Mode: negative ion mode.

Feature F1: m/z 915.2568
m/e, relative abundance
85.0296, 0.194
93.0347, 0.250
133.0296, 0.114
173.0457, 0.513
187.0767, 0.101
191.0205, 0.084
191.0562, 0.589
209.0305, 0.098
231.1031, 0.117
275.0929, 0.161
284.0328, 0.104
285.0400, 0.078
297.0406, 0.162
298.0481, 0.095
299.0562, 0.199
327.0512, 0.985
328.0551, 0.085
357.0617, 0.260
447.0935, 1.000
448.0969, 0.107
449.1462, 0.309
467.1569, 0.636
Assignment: Low-mass fragments fit 173.0457 C7H9O5-, 93.0347 C6H5O-, 85.0296 C4H5O2-. Often a marker: 93.0347 (phenolate); isomers are possible. Collision energy 27.5.

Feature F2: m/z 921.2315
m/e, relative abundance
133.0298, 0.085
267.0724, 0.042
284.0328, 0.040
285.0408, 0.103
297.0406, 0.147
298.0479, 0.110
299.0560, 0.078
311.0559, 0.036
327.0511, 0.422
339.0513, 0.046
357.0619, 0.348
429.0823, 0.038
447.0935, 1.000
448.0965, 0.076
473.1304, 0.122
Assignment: Best ion formula, uncertain: C41H45O24-. Confidence 0.59. Collision energy 27.5.
Fragment ions: 473.1304 C20H25O13-; 447.0935 C21H19O11-; 357.0619 C18H13O8-; 339.0513 C18H11O7-; 327.0511 C17H11O7-; 299.0560 C16H11O6-; 298.0479 C16H10O6-•; 297.0406 C16H9O6-; 285.0408 C15H9O6-; 267.0724 C9H15O9-; 133.0298 C8H5O2-

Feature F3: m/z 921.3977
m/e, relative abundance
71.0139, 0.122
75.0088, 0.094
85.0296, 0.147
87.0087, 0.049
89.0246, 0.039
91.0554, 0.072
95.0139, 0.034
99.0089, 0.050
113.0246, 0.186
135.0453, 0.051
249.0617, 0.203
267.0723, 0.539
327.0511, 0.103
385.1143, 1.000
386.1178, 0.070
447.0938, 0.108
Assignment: Low-mass fragments fit 113.0246 C5H5O3-, 91.0554 C7H7-, 85.0296 C4H5O2-, 75.0088 C2H3O3-, 71.0139 C3H3O2-. Often a marker: 113.0246 (hexuronic acid or hexose fragment); isomers are possible. Collision energy 27.5.

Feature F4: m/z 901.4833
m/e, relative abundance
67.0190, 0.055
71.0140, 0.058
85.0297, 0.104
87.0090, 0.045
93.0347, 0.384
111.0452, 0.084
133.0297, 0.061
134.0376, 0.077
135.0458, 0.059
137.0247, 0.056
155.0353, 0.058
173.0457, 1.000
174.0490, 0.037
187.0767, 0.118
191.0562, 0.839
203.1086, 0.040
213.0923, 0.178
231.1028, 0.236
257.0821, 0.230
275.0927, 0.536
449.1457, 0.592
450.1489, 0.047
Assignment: Low-mass fragments fit 173.0457 C7H9O5-, 155.0353 C7H7O4-, 111.0452 C6H7O2-, 93.0347 C6H5O-, 85.0297 C4H5O2-, 71.0140 C3H3O2-, 67.0190 C4H3O-. Often a marker: 93.0347 (phenolate); isomers are possible. Collision energy 27.5.

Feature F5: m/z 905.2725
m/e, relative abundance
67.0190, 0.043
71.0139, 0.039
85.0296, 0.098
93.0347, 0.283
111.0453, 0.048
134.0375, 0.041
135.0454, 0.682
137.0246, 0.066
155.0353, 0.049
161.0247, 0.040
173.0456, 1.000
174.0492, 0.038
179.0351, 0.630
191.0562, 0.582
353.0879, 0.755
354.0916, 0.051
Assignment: Low-mass fragments fit 93.0347 C6H5O-, 85.0296 C4H5O2-. Often a marker: 93.0347 (phenolate); isomers are possible. Collision energy 27.5.

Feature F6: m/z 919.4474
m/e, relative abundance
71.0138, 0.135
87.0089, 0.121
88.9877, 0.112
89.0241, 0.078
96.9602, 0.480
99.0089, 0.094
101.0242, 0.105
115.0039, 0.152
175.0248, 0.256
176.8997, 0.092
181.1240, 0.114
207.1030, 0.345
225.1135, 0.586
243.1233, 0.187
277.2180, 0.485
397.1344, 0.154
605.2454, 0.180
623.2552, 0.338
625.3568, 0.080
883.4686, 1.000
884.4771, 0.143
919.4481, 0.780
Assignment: Low-mass fragments fit 115.0039 C4H3O4-, 101.0242 C4H5O3-, 99.0089 C4H3O3-, 89.0241 C3H5O3-, 87.0089 C3H3O3-, 71.0138 C3H3O2-. Collision energy 27.5.

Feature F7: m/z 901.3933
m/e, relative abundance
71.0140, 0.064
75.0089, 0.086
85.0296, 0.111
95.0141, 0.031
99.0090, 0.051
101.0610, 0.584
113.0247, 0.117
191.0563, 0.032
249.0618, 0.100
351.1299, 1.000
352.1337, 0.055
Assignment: Low-mass fragments fit 113.0247 C5H5O3-, 101.0610 C5H9O2-, 99.0090 C4H3O3-, 85.0296 C4H5O2-, 75.0089 C2H3O3-, 71.0140 C3H3O2-. Collision energy 27.5.

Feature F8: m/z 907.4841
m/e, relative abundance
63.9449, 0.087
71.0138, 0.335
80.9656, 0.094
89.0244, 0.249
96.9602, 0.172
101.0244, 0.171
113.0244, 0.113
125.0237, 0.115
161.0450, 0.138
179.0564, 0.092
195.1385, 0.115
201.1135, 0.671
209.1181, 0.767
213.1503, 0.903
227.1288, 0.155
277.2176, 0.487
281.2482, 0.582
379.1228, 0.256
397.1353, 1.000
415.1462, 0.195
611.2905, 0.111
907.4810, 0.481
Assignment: Low-mass fragments fit 113.0244 C5H5O3-, 101.0244 C4H5O3-, 89.0244 C3H5O3-, 71.0138 C3H3O2-. Often a marker: 89.0244 (lactate); isomers are possible. Collision energy 27.5.

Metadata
Species named by the depositors: Phyllostachys edulis
Instrument: Q Exactive
Study: Reference metabolome of Phyllostachys edulis, several tissues, redundant spectra removed
